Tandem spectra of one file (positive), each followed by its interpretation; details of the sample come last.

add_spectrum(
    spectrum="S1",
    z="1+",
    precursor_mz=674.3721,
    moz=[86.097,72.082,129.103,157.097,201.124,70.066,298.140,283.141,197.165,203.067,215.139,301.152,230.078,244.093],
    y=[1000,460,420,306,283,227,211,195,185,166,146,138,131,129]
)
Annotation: Low-mass fragments fit 86.097 C5H12N+, 72.082 C4H10N+, 70.066 C4H8N+. Possible markers: 86.097 (leucine or isoleucine immonium), 70.066 (proline immonium). No formula scored well. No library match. Eluted at 9.5 min.

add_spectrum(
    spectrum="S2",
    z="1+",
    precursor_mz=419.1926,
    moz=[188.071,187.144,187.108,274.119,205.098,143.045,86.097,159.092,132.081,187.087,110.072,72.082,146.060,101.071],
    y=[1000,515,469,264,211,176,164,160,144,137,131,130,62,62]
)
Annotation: [M+H]+ of C20H26N4O6; a weak lead is CC(C)C(N)C(=O)NC(Cc1c[nH]c2ccccc12)C(=O)NC(CC(=O)O)C(=O)O or something close to it. Eluted at 9.5 min.
Peak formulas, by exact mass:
72.082 C4H10N+
86.097 C5H12N+
101.071 C4H9N2O+
110.072 C5H8N3+
132.081 C9H10N+
143.045 C5H7N2O3+
146.060 C9H8NO+
159.092 C10H11N2+
187.087 C11H11N2O+
187.108 C8H15N2O3+
187.144 C9H19N2O2+
188.071 C11H10NO2+
205.098 C11H13N2O2+
274.119 C14H16N3O3+ loss of C6H11NO3

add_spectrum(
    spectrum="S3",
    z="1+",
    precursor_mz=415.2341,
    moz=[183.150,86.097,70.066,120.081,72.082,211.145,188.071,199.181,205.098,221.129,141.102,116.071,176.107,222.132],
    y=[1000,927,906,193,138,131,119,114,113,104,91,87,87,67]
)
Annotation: [M+H]+ of C22H30N4O4; a weak lead is CCC(C)C(NC(=O)C1CCCN1)C(=O)NC(Cc1c[nH]c2ccccc12)C(=O)O or something close to it. Eluted at 9.5 min.
Peak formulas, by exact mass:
70.066 C4H8N+
72.082 C4H10N+
86.097 C5H12N+
116.071 C5H10NO2+
120.081 C8H10N+
141.102 C7H13N2O+
176.107 C11H14NO+
183.150 C10H19N2O+
188.071 C11H10NO2+
199.181 C11H23N2O+
205.098 C11H13N2O2+
211.145 C11H19N2O2+
221.129 C12H17N2O2+ loss of C10H14N2O2

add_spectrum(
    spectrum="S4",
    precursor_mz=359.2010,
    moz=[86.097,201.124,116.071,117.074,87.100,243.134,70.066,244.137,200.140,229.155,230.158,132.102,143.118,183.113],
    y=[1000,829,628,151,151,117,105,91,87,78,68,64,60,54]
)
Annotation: Likely formula C16H27N3O6 ([M+H]+, ion C16H28N3O6+). What was isolated is the M+1 isotope of that ion. Eluted at 9.3 min.

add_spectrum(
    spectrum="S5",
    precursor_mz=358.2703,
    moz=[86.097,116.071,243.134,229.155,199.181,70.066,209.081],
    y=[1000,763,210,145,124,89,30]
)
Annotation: Tentative composition C18H36N3O4+. Eluted at 9.4 min.
Peak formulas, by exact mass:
70.066 C4H8N+
86.097 C5H12N+
116.071 C5H10NO2+
199.181 C11H23N2O+ loss of C7H13NO3
229.155 C11H21N2O3+ loss of C7H15NO
243.134 C11H19N2O4+ loss of C7H17N
Possible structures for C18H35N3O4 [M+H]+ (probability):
Leu-leu-leu, CC(C)CC(N)C(=O)NC(CC(C)C)C(=O)NC(CC(C)C)C(=O)O, p=0.30
Ile-Ile-Ile, CCC(C)C(N)C(=O)NC(C(=O)NC(C(=O)O)C(C)CC)C(C)CC, p=0.10
Ile-Ile-Leu, CCC(C)C(N)C(=O)NC(C(=O)NC(CC(C)C)C(=O)O)C(C)CC, p=0.04
Leu-Leu-Ile, CCC(C)C(NC(=O)C(CC(C)C)NC(=O)C(N)CC(C)C)C(=O)O, p=0.03
something else, p=0.53

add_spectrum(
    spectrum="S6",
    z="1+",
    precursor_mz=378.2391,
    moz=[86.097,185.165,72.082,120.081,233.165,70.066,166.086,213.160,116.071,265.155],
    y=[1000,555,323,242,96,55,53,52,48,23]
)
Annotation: [M+H]+ of C20H31N3O4; a weak lead is Val-Ile-Phe, CCC(C)C(NC(=O)C(N)C(C)C)C(=O)NC(Cc1ccccc1)C(=O)O or something close to it. Eluted at 9.4 min.
Peak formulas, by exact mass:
70.066 C4H8N+
72.082 C4H10N+
86.097 C5H12N+
116.071 C5H10NO2+
120.081 C8H10N+
166.086 C9H12NO2+
185.165 C10H21N2O+ loss of C10H11NO3
213.160 C11H21N2O2+ loss of C9H11NO2
233.165 C14H21N2O+ loss of C6H11NO3
Possible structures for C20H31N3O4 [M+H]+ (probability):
Val-Leu-Phe, CC(C)CC(NC(=O)C(N)C(C)C)C(=O)NC(Cc1ccccc1)C(=O)O, p=0.19
Val-Ile-Phe, CCC(C)C(NC(=O)C(N)C(C)C)C(=O)NC(Cc1ccccc1)C(=O)O, p=0.08
something else, p=0.73

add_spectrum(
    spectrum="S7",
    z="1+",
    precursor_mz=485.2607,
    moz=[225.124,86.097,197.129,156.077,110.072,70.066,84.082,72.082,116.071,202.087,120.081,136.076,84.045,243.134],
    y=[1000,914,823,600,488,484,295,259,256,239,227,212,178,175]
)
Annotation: Tentative composition C22H37N4O8+. Eluted at 9.5 min.
Peak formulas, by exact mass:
70.066 C4H8N+
72.082 C4H10N+
84.045 C4H6NO+
84.082 C5H10N+
86.097 C5H12N+
110.072 C5H8N3+
116.071 C5H10NO2+
120.081 C8H10N+
136.076 C8H10NO+
156.077 C6H10N3O2+
197.129 C10H17N2O2+
202.087 C12H12NO2+
225.124 C11H17N2O3+
243.134 C11H19N2O4+

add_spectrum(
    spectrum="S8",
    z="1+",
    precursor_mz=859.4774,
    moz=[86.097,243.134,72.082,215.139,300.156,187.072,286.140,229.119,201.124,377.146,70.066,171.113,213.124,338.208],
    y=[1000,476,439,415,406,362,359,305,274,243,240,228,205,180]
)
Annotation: Tentative composition C42H71N2O16+. This ion alone may not settle the call. Eluted at 9.5 min.
Peak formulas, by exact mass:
70.066 C4H8N+
72.082 C4H10N+
86.097 C5H12N+
171.113 C8H15N2O2+
187.072 C7H11N2O4+
201.124 C9H17N2O3+
213.124 C10H17N2O3+
215.139 C10H19N2O3+
229.119 C10H17N2O4+
243.134 C11H19N2O4+
377.146 C16H25O10+

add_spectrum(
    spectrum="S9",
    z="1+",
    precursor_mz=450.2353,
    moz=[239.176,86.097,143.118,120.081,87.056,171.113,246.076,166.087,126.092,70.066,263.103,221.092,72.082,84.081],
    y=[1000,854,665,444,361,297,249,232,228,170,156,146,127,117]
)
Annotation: Likely formula C21H31N5O6 ([M+H]+, ion C21H32N5O6+). Eluted at 9.3 min.
Peak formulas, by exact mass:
70.066 C4H8N+
72.082 C4H10N+
84.081 C5H10N+
86.097 C5H12N+
87.056 C3H7N2O+
120.081 C8H10N+
126.092 C7H12NO+
143.118 C7H15N2O+
166.087 C9H12NO2+
171.113 C8H15N2O2+
221.092 C11H13N2O3+
239.176 C13H23N2O2+
246.076 C13H12NO4+
263.103 C13H15N2O4+ loss of C8H17N3O2

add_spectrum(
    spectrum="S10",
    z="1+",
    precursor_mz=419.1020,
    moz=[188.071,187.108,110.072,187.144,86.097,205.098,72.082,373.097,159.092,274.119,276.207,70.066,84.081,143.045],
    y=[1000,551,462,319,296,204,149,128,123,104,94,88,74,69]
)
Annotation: Losses from the precursor: CH2O2 to 373.097. Low-mass fragments fit 159.092 C10H11N2+, 143.045 C5H7N2O3+, 110.072 C5H8N3+, 86.097 C5H12N+, 84.081 C5H10N+, 72.082 C4H10N+, 70.066 C4H8N+. Possible markers: 110.072 (histidine immonium), 86.097 (leucine or isoleucine immonium). Tentative formulas, best first: C18H19N4O6S+ 0.31. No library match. Eluted at 9.4 min.

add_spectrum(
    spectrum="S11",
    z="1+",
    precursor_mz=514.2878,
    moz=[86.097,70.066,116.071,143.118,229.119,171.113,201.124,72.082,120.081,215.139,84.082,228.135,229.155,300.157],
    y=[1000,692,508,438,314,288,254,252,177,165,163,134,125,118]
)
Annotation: Likely formula C23H39N5O8 ([M+H]+, ion C23H40N5O8+). A better scan would help confirm this. Eluted at 9.3 min.
Peak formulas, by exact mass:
70.066 C4H8N+
72.082 C4H10N+
84.082 C5H10N+
86.097 C5H12N+
116.071 C5H10NO2+
120.081 C8H10N+
143.118 C7H15N2O+
171.113 C8H15N2O2+
201.124 C9H17N2O3+
215.139 C10H19N2O3+
228.135 C10H18N3O3+
229.119 C10H17N2O4+
229.155 C11H21N2O3+
300.157 C13H22N3O5+

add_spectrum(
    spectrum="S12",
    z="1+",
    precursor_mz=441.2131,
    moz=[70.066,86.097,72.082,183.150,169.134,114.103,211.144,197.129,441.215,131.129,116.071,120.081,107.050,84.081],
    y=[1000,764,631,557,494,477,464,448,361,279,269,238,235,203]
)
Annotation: Tentative formulas, best first: C23H29N4O5+ 0.56. Top candidate: [M+H]+ of C23H28N4O5. Assuming C23H29N4O5+: main product ions: 211.144 C11H19N2O2+, 197.129 C10H17N2O2+, 183.150 C10H19N2O+, 169.134 C9H17N2O+, 131.129 C5H15N4+, 120.081 C8H10N+, 116.071 C5H10NO2+, 114.103 C5H12N3+, 107.050 C7H7O+, 86.097 C5H12N+, 84.081 C5H10N+, 72.082 C4H10N+, 70.066 C4H8N+. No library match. Eluted at 9.5 min.

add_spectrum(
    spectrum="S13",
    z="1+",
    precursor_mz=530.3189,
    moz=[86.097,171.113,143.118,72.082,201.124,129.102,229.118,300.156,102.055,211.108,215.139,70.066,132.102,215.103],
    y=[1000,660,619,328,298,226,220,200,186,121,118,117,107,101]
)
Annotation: Likely formula C24H43N5O8 ([M+H]+, ion C24H44N5O8+). Eluted at 9.4 min.
Peak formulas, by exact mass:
70.066 C4H8N+
72.082 C4H10N+
86.097 C5H12N+
102.055 C4H8NO2+
129.102 C6H13N2O+
132.102 C6H14NO2+
143.118 C7H15N2O+
171.113 C8H15N2O2+
201.124 C9H17N2O3+
211.108 C10H15N2O3+
215.103 C9H15N2O4+
229.118 C10H17N2O4+
300.156 C13H22N3O5+

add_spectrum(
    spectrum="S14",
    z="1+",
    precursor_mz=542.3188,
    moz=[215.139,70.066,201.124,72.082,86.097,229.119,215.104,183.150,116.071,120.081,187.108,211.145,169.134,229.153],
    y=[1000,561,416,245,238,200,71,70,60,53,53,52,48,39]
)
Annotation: [M+H]+ of C25H43N5O8; a weak lead is CC(C)CC(N)C(=O)NC(CC(=O)O)C(=O)NC(C(=O)N1CCCC1C(=O)NC(C(=O)O)C(C)C)C(C)C or something close to it. Eluted at 9.5 min.
Peak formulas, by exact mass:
70.066 C4H8N+
72.082 C4H10N+
86.097 C5H12N+
116.071 C5H10NO2+
120.081 C8H10N+
169.134 C9H17N2O+
183.150 C10H19N2O+
187.108 C8H15N2O3+
201.124 C9H17N2O3+
211.145 C11H19N2O2+
215.104 C9H15N2O4+
215.139 C10H19N2O3+
229.119 C10H17N2O4+
Possible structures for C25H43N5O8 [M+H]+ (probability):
CC(C)CC(N)C(=O)NC(CC(=O)O)C(=O)NC(C(=O)N1CCCC1C(=O)NC(C(=O)O)C(C)C)C(C)C, p=0.11
CC(C)CC(NC(=O)C(N)CC(=O)O)C(=O)NC(C(=O)N1CCCC1C(=O)NC(C(=O)O)C(C)C)C(C)C (in silico), p=0.05
CCC(C)C(NC(=O)C(N)CC(=O)O)C(=O)NC(C(=O)N1CCCC1C(=O)NC(C(=O)O)C(C)C)C(C)C (in silico), p=0.03
something else, p=0.81

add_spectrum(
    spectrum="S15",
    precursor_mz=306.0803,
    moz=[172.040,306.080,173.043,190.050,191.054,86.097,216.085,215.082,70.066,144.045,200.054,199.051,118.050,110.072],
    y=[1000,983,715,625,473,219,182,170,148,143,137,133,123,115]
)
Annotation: Likely formula C14H12N2O6 ([M+H]+, ion C14H13N2O6+). What was isolated is the M+1 isotope of that ion. Eluted at 9.4 min.

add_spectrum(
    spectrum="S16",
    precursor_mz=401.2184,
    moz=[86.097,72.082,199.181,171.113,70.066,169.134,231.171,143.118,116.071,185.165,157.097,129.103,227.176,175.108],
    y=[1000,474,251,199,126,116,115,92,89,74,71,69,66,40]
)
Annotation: [M+H]+ of C21H28N4O4; a weak lead is CC(C)C(NC(=O)C1CCCN1)C(=O)NC(Cc1c[nH]c2ccccc12)C(=O)O or something close to it. Eluted at 9.3 min.
Peak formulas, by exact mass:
70.066 C4H8N+
72.082 C4H10N+
86.097 C5H12N+
116.071 C5H10NO2+
129.103 C6H13N2O+
143.118 C7H15N2O+
157.097 C7H13N2O2+
169.134 C9H17N2O+
171.113 C8H15N2O2+
175.108 C7H15N2O3+
185.165 C10H21N2O+
199.181 C11H23N2O+
227.176 C12H23N2O2+ loss of C9H6N2O2
231.171 C11H23N2O3+ loss of C10H6N2O
Possible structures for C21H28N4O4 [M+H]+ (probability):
CC(C)C(NC(=O)C1CCCN1)C(=O)NC(Cc1c[nH]c2ccccc12)C(=O)O, p=0.51
something else, p=0.49

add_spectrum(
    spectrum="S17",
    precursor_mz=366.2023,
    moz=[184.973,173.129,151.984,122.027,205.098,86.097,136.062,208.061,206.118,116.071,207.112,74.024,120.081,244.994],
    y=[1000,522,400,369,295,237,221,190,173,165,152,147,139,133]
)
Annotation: The ion is C18H28N3O5+. Eluted at 9.4 min.

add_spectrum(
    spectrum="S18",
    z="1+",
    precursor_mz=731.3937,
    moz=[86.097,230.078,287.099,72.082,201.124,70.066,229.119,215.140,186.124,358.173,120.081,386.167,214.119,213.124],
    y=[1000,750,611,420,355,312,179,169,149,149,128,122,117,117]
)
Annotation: Tentative composition C36H55N6O10+. This ion alone may not settle the call. Eluted at 9.5 min.
Peak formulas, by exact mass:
70.066 C4H8N+
72.082 C4H10N+
86.097 C5H12N+
120.081 C8H10N+
186.124 C8H16N3O2+
201.124 C9H17N2O3+
213.124 C10H17N2O3+
214.119 C9H16N3O3+
215.140 C10H19N2O3+
229.119 C10H17N2O4+
230.078 C8H12N3O5+

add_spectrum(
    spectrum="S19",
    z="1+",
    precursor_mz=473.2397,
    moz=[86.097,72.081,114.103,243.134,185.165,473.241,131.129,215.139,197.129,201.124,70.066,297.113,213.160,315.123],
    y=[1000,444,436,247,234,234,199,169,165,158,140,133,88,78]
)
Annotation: Likely formula C24H32N4O6 ([M+H]+, ion C24H33N4O6+). A better scan would help confirm this. Eluted at 9.4 min.
Peak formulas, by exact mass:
70.066 C4H8N+
72.081 C4H10N+
86.097 C5H12N+
114.103 C5H12N3+
131.129 C5H15N4+
185.165 C10H21N2O+
197.129 C10H17N2O2+
201.124 C9H17N2O3+
213.160 C11H21N2O2+
215.139 C10H19N2O3+
243.134 C11H19N2O4+
297.113 C18H17O4+ loss of C6H16N4O2
315.123 C18H19O5+ loss of C6H14N4O
473.241 precursor

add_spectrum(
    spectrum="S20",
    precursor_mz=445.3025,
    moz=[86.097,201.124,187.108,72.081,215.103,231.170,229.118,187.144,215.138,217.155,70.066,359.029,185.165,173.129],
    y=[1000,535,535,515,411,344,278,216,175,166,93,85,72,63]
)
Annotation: Likely formula C21H40N4O6 ([M+H]+, ion C21H41N4O6+). A better scan would help confirm this. Eluted at 9.4 min.
Peak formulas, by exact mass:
70.066 C4H8N+
72.081 C4H10N+
86.097 C5H12N+
173.129 C8H17N2O2+
185.165 C10H21N2O+
187.108 C8H15N2O3+
187.144 C9H19N2O2+
201.124 C9H17N2O3+
215.103 C9H15N2O4+
217.155 C10H21N2O3+
229.118 C10H17N2O4+
231.170 C11H23N2O3+

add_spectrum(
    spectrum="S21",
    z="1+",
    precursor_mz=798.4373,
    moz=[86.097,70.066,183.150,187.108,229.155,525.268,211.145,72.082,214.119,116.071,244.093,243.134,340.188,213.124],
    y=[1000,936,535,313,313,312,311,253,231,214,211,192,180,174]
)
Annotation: Low-mass fragments fit 116.071 C5H10NO2+, 86.097 C5H12N+, 72.082 C4H10N+, 70.066 C4H8N+. Possible markers: 86.097 (leucine or isoleucine immonium), 70.066 (proline immonium). No formula scored well. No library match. Eluted at 9.3 min.

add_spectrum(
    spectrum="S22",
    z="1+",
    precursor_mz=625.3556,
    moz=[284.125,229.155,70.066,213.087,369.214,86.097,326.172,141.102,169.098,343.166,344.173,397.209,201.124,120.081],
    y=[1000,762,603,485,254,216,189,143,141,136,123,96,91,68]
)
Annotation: Likely formula C29H48N6O9 ([M+H]+, ion C29H49N6O9+). Eluted at 9.5 min.
Peak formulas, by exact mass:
70.066 C4H8N+
86.097 C5H12N+
120.081 C8H10N+
141.102 C7H13N2O+
169.098 C8H13N2O2+
201.124 C9H17N2O3+
213.087 C9H13N2O4+
229.155 C11H21N2O3+
284.125 C12H18N3O5+
326.172 C15H24N3O5+
343.166 C19H23N2O4+
397.209 C18H29N4O6+
Possible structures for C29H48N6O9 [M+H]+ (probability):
CCC(C)C(NC(=O)C(CC(=O)O)NC(=O)C1CCCN1C(=O)C(C)N)C(=O)N1CCCC1C(=O)NC(CC(C)C)C(=O)O, p=0.31
CCC(C)C(NC(=O)C1CCCN1C(=O)C(NC(=O)C1CCCN1C(=O)C(CCC(=O)O)NC(=O)CN)C(C)CC)C(=O)O, p=0.08
something else, p=0.61

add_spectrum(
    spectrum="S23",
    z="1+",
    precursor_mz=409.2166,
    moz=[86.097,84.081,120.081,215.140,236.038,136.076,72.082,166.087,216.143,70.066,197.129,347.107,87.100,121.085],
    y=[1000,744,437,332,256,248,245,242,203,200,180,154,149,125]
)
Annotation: Likely formula C20H29N3O6 ([M+H]+, ion C20H30N3O6+). What was isolated is the M+1 isotope of that ion. Eluted at 9.3 min.

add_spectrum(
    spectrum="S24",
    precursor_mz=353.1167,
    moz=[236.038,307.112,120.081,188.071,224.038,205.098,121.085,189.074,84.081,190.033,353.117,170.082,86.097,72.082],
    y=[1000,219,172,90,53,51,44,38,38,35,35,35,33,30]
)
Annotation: Tentative composition C16H21N2O5S+. Eluted at 9.5 min.
Peak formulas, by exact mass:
120.081 C8H10N+
188.071 C11H10NO2+ loss of C5H11NO3S
205.098 C11H13N2O2+ loss of C5H8O3S
224.038 C10H10NO3S+ loss of C6H11NO2
236.038 C11H10NO3S+ loss of C5H11NO2
307.112 C15H19N2O3S+ loss of CH2O2
353.117 precursor
Possible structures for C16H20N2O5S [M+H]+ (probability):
Benzylpenicilloic acid, CC1(C)SC(C(NC(=O)Cc2ccccc2)C(=O)O)NC1C(=O)O, p=0.17
something else, p=0.83

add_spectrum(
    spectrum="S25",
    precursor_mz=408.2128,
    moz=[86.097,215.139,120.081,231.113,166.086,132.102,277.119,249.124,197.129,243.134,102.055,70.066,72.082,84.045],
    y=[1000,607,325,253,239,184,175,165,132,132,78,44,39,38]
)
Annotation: [M+H]+ of C20H29N3O6; a weak lead is Ile-Glu-Phe, CCC(C)C(N)C(=O)NC(CCC(=O)O)C(=O)NC(Cc1ccccc1)C(=O)O or something close to it. Eluted at 9.3 min.
Peak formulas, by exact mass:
70.066 C4H8N+
86.097 C5H12N+
102.055 C4H8NO2+
120.081 C8H10N+
132.102 C6H14NO2+
166.086 C9H12NO2+
197.129 C10H17N2O2+
215.139 C10H19N2O3+ loss of C10H11NO3
231.113 C13H15N2O2+ loss of C7H15NO4
243.134 C11H19N2O4+ loss of C9H11NO2
249.124 C13H17N2O3+ loss of C7H13NO3
277.119 C14H17N2O4+ loss of C6H13NO2
Possible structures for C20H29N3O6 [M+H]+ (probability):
Ile-Glu-Phe, CCC(C)C(N)C(=O)NC(CCC(=O)O)C(=O)NC(Cc1ccccc1)C(=O)O, p=0.28
Leu-Glu-Phe, CC(C)CC(N)C(=O)NC(CCC(=O)O)C(=O)NC(Cc1ccccc1)C(=O)O, p=0.09
Glu-Ile-Phe, CCC(C)C(NC(=O)C(N)CCC(=O)O)C(=O)NC(Cc1ccccc1)C(=O)O, p=0.04
something else, p=0.59

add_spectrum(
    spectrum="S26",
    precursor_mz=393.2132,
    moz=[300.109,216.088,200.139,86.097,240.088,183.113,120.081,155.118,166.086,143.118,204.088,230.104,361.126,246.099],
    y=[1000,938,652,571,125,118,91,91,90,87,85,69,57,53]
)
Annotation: The ion is C19H29N4O5+. Likely class: Polypeptides. Eluted at 9.3 min.
Peak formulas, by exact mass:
86.097 C5H12N+
120.081 C8H10N+
143.118 C7H15N2O+
155.118 C8H15N2O+
166.086 C9H12NO2+
183.113 C9H15N2O2+
200.139 C9H18N3O2+ loss of C10H11NO3
204.088 C8H14NO5+ loss of C11H15N3
216.088 C9H14NO5+ loss of C10H15N3
230.104 C10H16NO5+ loss of C9H13N3
240.088 C11H14NO5+ loss of C8H15N3

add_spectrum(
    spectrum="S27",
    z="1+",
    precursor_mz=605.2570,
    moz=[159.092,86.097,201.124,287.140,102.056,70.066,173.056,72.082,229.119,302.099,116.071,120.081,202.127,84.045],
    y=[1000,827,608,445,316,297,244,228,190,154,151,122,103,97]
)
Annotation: Low-mass fragments fit 173.056 C6H9N2O4+, 159.092 C10H11N2+, 120.081 C8H10N+, 116.071 C5H10NO2+, 102.056 C4H8NO2+, 86.097 C5H12N+, 84.045 C4H6NO+, 72.082 C4H10N+, 70.066 C4H8N+. Possible markers: 159.092 (tryptophan immonium), 86.097 (leucine or isoleucine immonium), 70.066 (proline immonium). No formula scored well. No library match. Eluted at 9.5 min.

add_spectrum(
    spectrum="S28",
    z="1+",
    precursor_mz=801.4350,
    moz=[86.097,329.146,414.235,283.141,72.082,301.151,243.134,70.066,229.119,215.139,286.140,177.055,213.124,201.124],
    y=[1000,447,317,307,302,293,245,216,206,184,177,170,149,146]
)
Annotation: Low-mass fragments fit 86.097 C5H12N+, 72.082 C4H10N+, 70.066 C4H8N+. Possible markers: 86.097 (leucine or isoleucine immonium), 70.066 (proline immonium). No formula scored well. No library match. Eluted at 9.5 min.

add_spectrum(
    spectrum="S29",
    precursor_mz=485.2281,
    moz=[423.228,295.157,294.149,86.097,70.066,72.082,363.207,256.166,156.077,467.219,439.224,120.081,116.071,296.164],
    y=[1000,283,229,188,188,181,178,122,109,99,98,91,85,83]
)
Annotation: Tentative composition C26H33N2O7+. Eluted at 9.3 min.
Peak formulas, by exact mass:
70.066 C4H8N+
72.082 C4H10N+
86.097 C5H12N+
116.071 C5H10NO2+
120.081 C8H10N+
294.149 C19H20NO2+ loss of C7H13NO5
295.157 C19H21NO2+•
296.164 C19H22NO2+ loss of C7H11NO5
363.207 C23H27N2O2+ loss of C3H6O5
423.228 C25H31N2O4+ loss of CH2O3
439.224 C25H31N2O5+ loss of CH2O2
467.219 C26H31N2O6+ loss of H2O

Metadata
Organism or sample type: Mus musculus
MS platform: Q-Exactive
Study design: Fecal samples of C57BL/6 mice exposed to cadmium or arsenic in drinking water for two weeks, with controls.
Sample metadata: time: 2 weeks exposure; strain: C57BL/6; method: nanoLC Q-Exactive positive DDA; material: feces; medium: drinking water
Study: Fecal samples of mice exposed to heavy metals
